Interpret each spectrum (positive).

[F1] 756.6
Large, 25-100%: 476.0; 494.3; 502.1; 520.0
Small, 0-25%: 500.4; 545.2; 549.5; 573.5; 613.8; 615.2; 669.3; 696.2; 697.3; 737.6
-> Ion formula probably C42H79NO8P+. RT 1114 s.

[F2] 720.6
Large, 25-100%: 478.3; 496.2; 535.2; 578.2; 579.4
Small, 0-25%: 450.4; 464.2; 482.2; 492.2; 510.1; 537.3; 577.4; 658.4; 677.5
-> Ion formula probably C39H79NO8P+. RT 1329 s.

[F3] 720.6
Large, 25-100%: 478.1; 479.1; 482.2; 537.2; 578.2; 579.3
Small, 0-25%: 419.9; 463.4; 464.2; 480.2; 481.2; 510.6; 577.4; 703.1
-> Ion formula probably C40H83NO7P+. RT 1653 s.

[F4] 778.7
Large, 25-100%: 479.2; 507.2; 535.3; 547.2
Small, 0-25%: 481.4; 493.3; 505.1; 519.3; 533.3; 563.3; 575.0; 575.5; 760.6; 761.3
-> Ion formula probably C48H92NO6+. RT 3216 s.

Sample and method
Organism or sample type: Homo sapiens
Preparation in this study: Lipid extraction from cultured fibroblasts; lipidomics by LC-MS.
Material: fibroblast cells
Treatment: human cytomegalovirus infection
Study: MetaboLights MTBLS652 - GNPS Infection-Induced Peroxisome Biogenesis Is a Metabolic Strategy for Herpesvirus Replication
Keywords: GNPS Metabolomics MetaboLights
